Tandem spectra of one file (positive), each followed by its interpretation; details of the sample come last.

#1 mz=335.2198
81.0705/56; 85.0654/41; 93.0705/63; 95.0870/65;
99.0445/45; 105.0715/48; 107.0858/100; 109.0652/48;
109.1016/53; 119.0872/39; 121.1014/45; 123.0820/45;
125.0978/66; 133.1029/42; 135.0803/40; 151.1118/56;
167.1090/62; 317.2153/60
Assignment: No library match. Formula: undetermined. By mass alone: 121.1014 C9H13+, 109.1016 C8H13+, 109.0652 C7H9O+, 107.0858 C8H11+, 99.0445 C5H7O2+, 93.0705 C7H9+, 85.0654 C5H9O+, 81.0705 C6H9+. Elutes at 261 s.

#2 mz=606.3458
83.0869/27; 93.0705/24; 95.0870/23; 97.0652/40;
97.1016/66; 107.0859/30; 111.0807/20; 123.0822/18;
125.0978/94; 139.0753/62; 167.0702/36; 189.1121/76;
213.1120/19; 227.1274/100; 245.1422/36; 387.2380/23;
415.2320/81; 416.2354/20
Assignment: Tentative composition C29H52NO12+. Elutes at 262 s.
Peak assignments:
93.0705 = C7H9+
97.0652 = C6H9O+
97.1016 = C7H13+
107.0859 = C8H11+
111.0807 = C7H11O+
139.0753 = C8H11O2+
167.0702 = C9H11O3+
189.1121 = C9H17O4+
213.1120 = C11H17O4+
227.1274 = C12H19O4+
245.1422 = C15H19NO2+•
387.2380 = C20H35O7+
415.2320 = C21H35O8+

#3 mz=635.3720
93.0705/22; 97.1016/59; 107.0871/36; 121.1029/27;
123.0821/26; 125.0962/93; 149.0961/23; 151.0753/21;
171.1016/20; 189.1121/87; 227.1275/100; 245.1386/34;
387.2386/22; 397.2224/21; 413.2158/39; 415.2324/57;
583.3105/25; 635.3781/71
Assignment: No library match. Formula: undetermined. By mass alone: 97.1016 C7H13+, 93.0705 C7H9+. Elutes at 262 s.

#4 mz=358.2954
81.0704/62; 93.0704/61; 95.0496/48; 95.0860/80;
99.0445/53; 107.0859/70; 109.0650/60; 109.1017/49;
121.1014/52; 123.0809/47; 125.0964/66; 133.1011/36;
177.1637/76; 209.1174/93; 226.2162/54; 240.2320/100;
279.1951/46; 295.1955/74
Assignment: Tentative composition C20H40NO4+. This spectrum alone may not be enough to confirm it. Elutes at 262 s.
Peak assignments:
81.0704 = C6H9+
93.0704 = C7H9+
95.0496 = C6H7O+
95.0860 = C7H11+
99.0445 = C5H7O2+
107.0859 = C8H11+
109.0650 = C7H9O+
109.1017 = C8H13+
121.1014 = C9H13+
123.0809 = C8H11O+
125.0964 = C8H13O+
133.1011 = C10H13+
177.1637 = C13H21+
226.2162 = C14H28NO+
240.2320 = C15H30NO+

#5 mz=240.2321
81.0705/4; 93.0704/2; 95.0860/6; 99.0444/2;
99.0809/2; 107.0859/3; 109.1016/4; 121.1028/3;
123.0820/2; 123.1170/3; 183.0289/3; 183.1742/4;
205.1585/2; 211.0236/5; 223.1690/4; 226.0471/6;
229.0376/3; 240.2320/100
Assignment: Tentative composition C15H30NO+. Elutes at 263 s.

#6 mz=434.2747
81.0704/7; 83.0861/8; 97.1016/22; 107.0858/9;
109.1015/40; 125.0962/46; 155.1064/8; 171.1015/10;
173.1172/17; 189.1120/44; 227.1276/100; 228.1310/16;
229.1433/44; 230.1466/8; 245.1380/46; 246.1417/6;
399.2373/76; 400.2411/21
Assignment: C21H40NO8+; most likely C21H36O8 as [M+NH4]+. No structure assigned. Elutes at 263 s.
Peak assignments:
81.0704 = C6H9+
83.0861 = C6H11+
97.1016 = C7H13+
107.0858 = C8H11+
109.1015 = C8H13+
125.0962 = C8H13O+
155.1064 = C9H15O2+
171.1015 = C9H15O3+
173.1172 = C9H17O3+
189.1120 = C9H17O4+
227.1276 = C12H19O4+
229.1433 = C12H21O4+
245.1380 = C12H21O5+
399.2373 = C21H35O7+ (H2O + NH3 lost)

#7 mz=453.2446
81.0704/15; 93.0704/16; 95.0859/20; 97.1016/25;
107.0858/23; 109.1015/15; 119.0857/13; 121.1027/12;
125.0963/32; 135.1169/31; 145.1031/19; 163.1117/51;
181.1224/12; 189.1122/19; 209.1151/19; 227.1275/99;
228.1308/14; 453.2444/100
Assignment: Tentative composition C22H38NaO8+. This ion alone may not settle the call. Elutes at 263 s.
Peak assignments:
81.0704 = C6H9+
93.0704 = C7H9+
95.0859 = C7H11+
97.1016 = C7H13+
107.0858 = C8H11+
109.1015 = C8H13+
119.0857 = C9H11+
125.0963 = C8H13O+
135.1169 = C10H15+
163.1117 = C11H15O+
181.1224 = C11H17O2+
189.1122 = C9H17O4+
209.1151 = C10H18NaO3+
227.1275 = C12H19O4+
453.2444 = C22H38NaO8+ (precursor)

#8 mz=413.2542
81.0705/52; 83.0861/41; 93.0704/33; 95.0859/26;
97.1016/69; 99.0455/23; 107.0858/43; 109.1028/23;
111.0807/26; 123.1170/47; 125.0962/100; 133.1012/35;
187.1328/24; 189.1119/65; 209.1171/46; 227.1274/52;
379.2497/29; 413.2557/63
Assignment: Tentative composition C22H37O7+. Elutes at 263 s.
Peak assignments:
81.0705 = C6H9+
83.0861 = C6H11+
93.0704 = C7H9+
95.0859 = C7H11+
97.1016 = C7H13+
107.0858 = C8H11+
111.0807 = C7H11O+
123.1170 = C9H15+
125.0962 = C8H13O+
133.1012 = C10H13+
187.1328 = C10H19O3+
189.1119 = C9H17O4+
209.1171 = C12H17O3+
227.1274 = C12H19O4+
413.2557 = C22H37O7+ (precursor)

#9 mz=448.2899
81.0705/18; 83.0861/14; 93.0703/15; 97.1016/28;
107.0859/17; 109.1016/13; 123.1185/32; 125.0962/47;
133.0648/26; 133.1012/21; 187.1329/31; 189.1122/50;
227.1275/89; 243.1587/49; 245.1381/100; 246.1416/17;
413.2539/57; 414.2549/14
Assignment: Tentative composition C22H42NO8+. Elutes at 264 s.
Peak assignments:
81.0705 = C6H9+
83.0861 = C6H11+
93.0703 = C7H9+
97.1016 = C7H13+
107.0859 = C8H11+
109.1016 = C8H13+
125.0962 = C8H13O+
133.0648 = C9H9O+
133.1012 = C10H13+
187.1329 = C10H19O3+
189.1122 = C9H17O4+
227.1275 = C12H19O4+
243.1587 = C13H23O4+
245.1381 = C12H21O5+
413.2539 = C22H37O7+ (H2O + NH3 lost)

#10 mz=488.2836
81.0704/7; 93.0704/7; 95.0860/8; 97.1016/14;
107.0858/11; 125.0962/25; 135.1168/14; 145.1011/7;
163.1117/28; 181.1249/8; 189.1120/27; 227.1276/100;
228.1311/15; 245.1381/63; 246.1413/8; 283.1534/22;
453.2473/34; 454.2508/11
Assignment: Tentative composition C24H42NO9+. This ion alone may not settle the call. Elutes at 264 s.
Peak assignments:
81.0704 = C6H9+
93.0704 = C7H9+
95.0860 = C7H11+
97.1016 = C7H13+
107.0858 = C8H11+
125.0962 = C8H13O+
135.1168 = C10H15+
145.1011 = C11H13+
163.1117 = C11H15O+
189.1120 = C9H17O4+
227.1276 = C12H19O4+
245.1381 = C12H21O5+
283.1534 = C15H23O5+
453.2473 = C24H37O8+ (H2O + NH3 lost)

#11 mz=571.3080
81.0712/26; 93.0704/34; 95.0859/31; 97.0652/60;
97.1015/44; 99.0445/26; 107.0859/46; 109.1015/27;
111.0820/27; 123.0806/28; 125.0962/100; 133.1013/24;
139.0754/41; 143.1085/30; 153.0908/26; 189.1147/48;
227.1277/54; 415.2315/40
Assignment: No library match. Candidate ion formulas, none certain: C24H47N2O13+ (score 0.10, explains 83%). By mass alone: 133.1013 C10H13+, 123.0806 C8H11O+, 109.1015 C8H13+, 107.0859 C8H11+, 99.0445 C5H7O2+, 97.1015 C7H13+, 97.0652 C6H9O+, 95.0859 C7H11+, 93.0704 C7H9+. Elutes at 264 s.

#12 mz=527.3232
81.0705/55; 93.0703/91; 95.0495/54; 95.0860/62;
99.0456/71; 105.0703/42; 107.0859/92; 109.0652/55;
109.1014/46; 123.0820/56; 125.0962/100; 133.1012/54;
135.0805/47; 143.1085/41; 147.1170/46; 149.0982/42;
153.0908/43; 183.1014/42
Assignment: Tentative composition C28H47O9+. This ion alone may not settle the call. Elutes at 264 s.
Peak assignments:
81.0705 = C6H9+
93.0703 = C7H9+
95.0495 = C6H7O+
95.0860 = C7H11+
105.0703 = C8H9+
107.0859 = C8H11+
109.0652 = C7H9O+
109.1014 = C8H13+
125.0962 = C8H13O+
133.1012 = C10H13+
135.0805 = C9H11O+
147.1170 = C11H15+
153.0908 = C9H13O2+
183.1014 = C10H15O3+

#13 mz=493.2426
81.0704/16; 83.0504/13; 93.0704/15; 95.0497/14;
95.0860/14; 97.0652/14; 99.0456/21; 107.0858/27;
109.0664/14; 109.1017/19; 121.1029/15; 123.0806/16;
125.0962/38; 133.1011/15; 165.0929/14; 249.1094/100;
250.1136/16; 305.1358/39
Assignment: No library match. Formula: undetermined. By mass alone: 133.1011 C10H13+, 123.0806 C8H11O+, 109.1017 C8H13+, 107.0858 C8H11+, 97.0652 C6H9O+, 95.0860 C7H11+, 95.0497 C6H7O+, 93.0704 C7H9+, 81.0704 C6H9+. Elutes at 265 s.

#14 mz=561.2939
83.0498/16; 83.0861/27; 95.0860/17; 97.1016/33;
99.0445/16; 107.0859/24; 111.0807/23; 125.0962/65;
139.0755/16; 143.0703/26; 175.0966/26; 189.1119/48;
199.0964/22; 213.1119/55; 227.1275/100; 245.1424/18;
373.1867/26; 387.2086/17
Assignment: Tentative composition C27H45O12+. Elutes at 266 s.
Peak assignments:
83.0498 = C5H7O+
83.0861 = C6H11+
95.0860 = C7H11+
97.1016 = C7H13+
99.0445 = C5H7O2+
107.0859 = C8H11+
111.0807 = C7H11O+
125.0962 = C8H13O+
139.0755 = C8H11O2+
143.0703 = C7H11O3+
175.0966 = C8H15O4+
189.1119 = C9H17O4+
199.0964 = C10H15O4+
213.1119 = C11H17O4+
227.1275 = C12H19O4+
373.1867 = C18H29O8+

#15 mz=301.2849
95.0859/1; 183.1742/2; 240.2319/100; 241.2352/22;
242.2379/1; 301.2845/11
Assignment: Likely lauramidopropyl dimethylamine oxide, CCCCCCCCCCCC(=O)NCCC[N+](C)(C)[O-] or a close isomer (C17H36N2O2, [M+H]+). Class: Fatty Acyls. Elutes at 266 s.
Ranked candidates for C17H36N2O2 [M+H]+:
lauramidopropyl dimethylamine oxide, CCCCCCCCCCCC(=O)NCCC[N+](C)(C)[O-]: 0.76
other: 0.24
Peak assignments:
240.2319 = C15H30NO+ (C2H7NO lost)
301.2845 = C17H37N2O2+ (precursor)

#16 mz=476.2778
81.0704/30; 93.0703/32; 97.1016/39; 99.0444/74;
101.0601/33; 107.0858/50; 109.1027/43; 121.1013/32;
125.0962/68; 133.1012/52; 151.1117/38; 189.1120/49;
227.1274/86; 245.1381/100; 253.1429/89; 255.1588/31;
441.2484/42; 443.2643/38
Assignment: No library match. Formula: undetermined. By mass alone: 133.1012 C10H13+, 121.1013 C9H13+, 107.0858 C8H11+, 101.0601 C5H9O2+, 99.0444 C5H7O2+, 97.1016 C7H13+, 93.0703 C7H9+, 81.0704 C6H9+. Elutes at 267 s.

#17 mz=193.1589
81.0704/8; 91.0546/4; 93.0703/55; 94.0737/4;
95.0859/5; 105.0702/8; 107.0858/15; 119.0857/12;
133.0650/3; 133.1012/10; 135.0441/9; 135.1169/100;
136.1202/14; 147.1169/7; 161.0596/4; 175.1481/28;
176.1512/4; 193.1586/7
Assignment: C13H21O+; most likely C13H20O as [M+H]+. No structure assigned. Elutes at 267 s.
Ranked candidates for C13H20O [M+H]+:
Ionone, CC(=O)C=CC1C(C)=CCCC1(C)C: 0.05
1-(3-methyl-6-prop-1-en-2-ylcyclohex-2-en-1-yl)propan-2-one, C=C(C)C1CCC(C)=CC1CC(C)=O: 0.05
pseudoionone, CC(=O)C=CC=C(C)CCC=C(C)C: 0.04
other: 0.86
Peak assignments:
81.0704 = C6H9+
91.0546 = C7H7+
93.0703 = C7H9+
95.0859 = C7H11+ (C6H10O lost)
105.0702 = C8H9+ (C5H12O lost)
107.0858 = C8H11+ (C5H10O lost)
119.0857 = C9H11+ (C4H10O lost)
133.1012 = C10H13+ (C3H8O lost)
135.1169 = C10H15+ (C3H6O lost)
147.1169 = C11H15+ (C2H6O lost)
175.1481 = C13H19+ (H2O lost)
193.1586 = C13H21O+ (precursor)

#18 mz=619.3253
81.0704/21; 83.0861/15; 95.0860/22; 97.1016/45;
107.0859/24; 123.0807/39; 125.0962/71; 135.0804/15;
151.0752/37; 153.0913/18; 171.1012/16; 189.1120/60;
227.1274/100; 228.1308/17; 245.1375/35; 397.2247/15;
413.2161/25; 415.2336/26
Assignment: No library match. Candidate ion formulas, none certain: C37H47O8+ (score 0.46, explains 96%). By mass alone: 123.0807 C8H11O+, 107.0859 C8H11+, 97.1016 C7H13+, 95.0860 C7H11+, 83.0861 C6H11+, 81.0704 C6H9+. Elutes at 267 s.

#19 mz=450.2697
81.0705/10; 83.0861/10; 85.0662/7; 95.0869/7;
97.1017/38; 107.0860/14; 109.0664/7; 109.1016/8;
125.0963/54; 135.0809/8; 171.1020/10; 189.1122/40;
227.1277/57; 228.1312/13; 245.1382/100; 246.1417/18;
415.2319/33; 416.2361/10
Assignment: Tentative composition C21H40NO9+. Elutes at 268 s.
Peak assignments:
81.0705 = C6H9+
83.0861 = C6H11+
97.1017 = C7H13+
107.0860 = C8H11+
109.1016 = C8H13+
125.0963 = C8H13O+
135.0809 = C9H11O+
171.1020 = C9H15O3+
189.1122 = C9H17O4+
227.1277 = C12H19O4+
245.1382 = C12H21O5+
415.2319 = C21H35O8+ (H2O + NH3 lost)

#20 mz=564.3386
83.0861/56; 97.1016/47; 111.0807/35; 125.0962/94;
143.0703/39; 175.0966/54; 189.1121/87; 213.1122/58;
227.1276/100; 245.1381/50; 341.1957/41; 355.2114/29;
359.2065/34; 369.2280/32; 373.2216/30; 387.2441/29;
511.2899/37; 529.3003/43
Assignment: Tentative composition C27H50NO11+. Elutes at 268 s.
Peak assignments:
83.0861 = C6H11+
97.1016 = C7H13+
111.0807 = C7H11O+
125.0962 = C8H13O+
143.0703 = C7H11O3+
175.0966 = C8H15O4+
189.1121 = C9H17O4+
213.1122 = C11H17O4+
227.1276 = C12H19O4+
245.1381 = C12H21O5+
341.1957 = C18H29O6+
355.2114 = C19H31O6+
359.2065 = C18H31O7+
369.2280 = C20H33O6+
373.2216 = C19H33O7+
511.2899 = C27H43O9+ (2 H2O + NH3 lost)
529.3003 = C27H45O10+ (H2O + NH3 lost)

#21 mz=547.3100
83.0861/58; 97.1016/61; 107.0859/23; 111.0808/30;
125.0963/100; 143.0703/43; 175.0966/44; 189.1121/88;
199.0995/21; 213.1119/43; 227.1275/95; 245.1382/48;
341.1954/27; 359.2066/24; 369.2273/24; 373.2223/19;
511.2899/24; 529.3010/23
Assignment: Tentative composition C27H47O11+. Elutes at 269 s.
Peak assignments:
83.0861 = C6H11+
97.1016 = C7H13+
107.0859 = C8H11+
111.0808 = C7H11O+
125.0963 = C8H13O+
143.0703 = C7H11O3+
175.0966 = C8H15O4+
189.1121 = C9H17O4+
213.1119 = C11H17O4+
227.1275 = C12H19O4+
245.1382 = C12H21O5+
341.1954 = C18H29O6+
359.2066 = C18H31O7+
369.2273 = C20H33O6+
373.2223 = C19H33O7+
511.2899 = C27H43O9+ (2 H2O lost)
529.3010 = C27H45O10+ (H2O lost)

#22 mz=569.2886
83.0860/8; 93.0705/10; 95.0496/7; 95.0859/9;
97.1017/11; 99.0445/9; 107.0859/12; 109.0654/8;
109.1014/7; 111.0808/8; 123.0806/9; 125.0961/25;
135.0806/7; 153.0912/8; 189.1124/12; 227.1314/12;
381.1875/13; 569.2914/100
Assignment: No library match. Formula: undetermined. By mass alone: 123.0806 C8H11O+, 111.0808 C7H11O+, 109.1014 C8H13+, 109.0654 C7H9O+, 107.0859 C8H11+, 99.0445 C5H7O2+, 97.1017 C7H13+, 95.0859 C7H11+, 95.0496 C6H7O+, 93.0705 C7H9+, 83.0860 C6H11+. Elutes at 269 s.

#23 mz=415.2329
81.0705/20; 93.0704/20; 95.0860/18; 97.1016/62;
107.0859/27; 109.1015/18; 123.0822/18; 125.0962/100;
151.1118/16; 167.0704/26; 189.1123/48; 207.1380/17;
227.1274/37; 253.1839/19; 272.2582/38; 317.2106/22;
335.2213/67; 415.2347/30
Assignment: Composition C21H35O8+; not identified further. A better scan would help confirm this. Elutes at 269 s.
Peak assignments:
81.0705 = C6H9+
93.0704 = C7H9+
95.0860 = C7H11+
97.1016 = C7H13+
107.0859 = C8H11+
109.1015 = C8H13+
125.0962 = C8H13O+
151.1118 = C10H15O+
167.0704 = C9H11O3+
189.1123 = C9H17O4+
207.1380 = C13H19O2+
227.1274 = C12H19O4+
317.2106 = C20H29O3+ (CH6O5 lost)
335.2213 = C20H31O4+ (CH4O4 lost)
415.2347 = C21H35O8+ (precursor)

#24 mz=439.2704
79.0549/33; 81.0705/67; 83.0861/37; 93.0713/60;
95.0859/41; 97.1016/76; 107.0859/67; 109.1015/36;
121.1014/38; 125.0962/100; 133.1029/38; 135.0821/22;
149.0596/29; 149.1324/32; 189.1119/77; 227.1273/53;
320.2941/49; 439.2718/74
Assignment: Tentative composition C24H39O7+. Elutes at 270 s.
Peak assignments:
79.0549 = C6H7+
81.0705 = C6H9+
83.0861 = C6H11+
95.0859 = C7H11+
97.1016 = C7H13+
107.0859 = C8H11+
109.1015 = C8H13+
121.1014 = C9H13+
125.0962 = C8H13O+
149.0596 = C9H9O2+
149.1324 = C11H17+
189.1119 = C9H17O4+
227.1273 = C12H19O4+
439.2718 = C24H39O7+ (precursor)

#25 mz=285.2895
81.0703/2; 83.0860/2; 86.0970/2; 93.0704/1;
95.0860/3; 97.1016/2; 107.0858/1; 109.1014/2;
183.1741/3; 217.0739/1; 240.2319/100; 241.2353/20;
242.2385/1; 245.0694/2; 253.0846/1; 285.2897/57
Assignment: Likely N-[3-(Dimethylamino)propyl]dodecanamide, CCCCCCCCCCCC(=O)NCCCN(C)C or a close isomer (C17H36N2O, [M+H]+). Class: Fatty Acyls. Elutes at 270 s.
Ranked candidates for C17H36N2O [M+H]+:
N-[3-(Dimethylamino)propyl]dodecanamide, CCCCCCCCCCCC(=O)NCCCN(C)C: 0.90
other: 0.10
Peak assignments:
240.2319 = C15H30NO+ (C2H7N lost)
285.2897 = C17H37N2O+ (precursor)

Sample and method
Source: Homo sapiens
Instrument: Q Exactive
Preparation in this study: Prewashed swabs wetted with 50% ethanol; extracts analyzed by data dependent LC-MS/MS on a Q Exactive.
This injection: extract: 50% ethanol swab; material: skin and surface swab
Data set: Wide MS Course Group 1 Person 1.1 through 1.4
